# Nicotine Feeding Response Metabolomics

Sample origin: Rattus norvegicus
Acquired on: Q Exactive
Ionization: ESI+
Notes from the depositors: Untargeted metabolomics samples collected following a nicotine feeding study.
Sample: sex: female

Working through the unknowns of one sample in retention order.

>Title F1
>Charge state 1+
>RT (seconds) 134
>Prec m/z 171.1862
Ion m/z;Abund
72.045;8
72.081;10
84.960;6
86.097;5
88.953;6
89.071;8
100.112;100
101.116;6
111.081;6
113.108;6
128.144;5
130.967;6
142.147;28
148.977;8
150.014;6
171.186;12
C10H23N2+; most likely C10H22N2 as [M+H]+. No structure assigned. Confidence 0.87.
Assigned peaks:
171.186 C10H23N2+ precursor
128.144 C8H18N+ loss of C2H5N
113.108 C6H13N2+ loss of C4H10
100.112 C6H14N+ loss of C4H9N
86.097 C5H12N+ loss of C5H11N
72.081 C4H10N+ loss of C6H13N
Possible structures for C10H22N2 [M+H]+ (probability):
15% N,N,N',N'-tetraethylethene-1,2-diamine, CCN(C=CN(CC)CC)CC
85% none of these

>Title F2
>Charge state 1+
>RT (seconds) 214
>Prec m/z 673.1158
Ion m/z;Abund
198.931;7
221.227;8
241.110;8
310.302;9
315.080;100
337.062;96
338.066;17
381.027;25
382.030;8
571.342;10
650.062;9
Possibly a dimer of the ion at 337.062. Ranked ion formulas (unconfirmed): C21H31N4O17P2+, score 0.14. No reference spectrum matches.

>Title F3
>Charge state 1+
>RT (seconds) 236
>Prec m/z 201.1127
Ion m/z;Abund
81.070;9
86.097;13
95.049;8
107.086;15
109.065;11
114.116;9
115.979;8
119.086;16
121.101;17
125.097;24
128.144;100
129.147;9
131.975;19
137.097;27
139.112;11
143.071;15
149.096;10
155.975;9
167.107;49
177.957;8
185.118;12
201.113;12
Neutral losses: CH2O2 + H2O to 137.097. Small ions: 149.096 C10H13O+, 143.071 C7H11O3+, 139.112 C9H15O+, 137.097 C9H13O+, 125.097 C8H13O+, 121.101 C9H13+, 109.065 C7H9O+, 107.086 C8H11+, 95.049 C6H7O+, 81.070 C6H9+. Formula: undetermined. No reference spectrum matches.

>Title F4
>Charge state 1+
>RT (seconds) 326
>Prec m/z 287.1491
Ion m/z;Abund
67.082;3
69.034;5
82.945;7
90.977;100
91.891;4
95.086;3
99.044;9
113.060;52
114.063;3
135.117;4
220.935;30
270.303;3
Ion formula probably C14H23O6+. Some main peaks are unassigned, so the spectrum may be mixed.
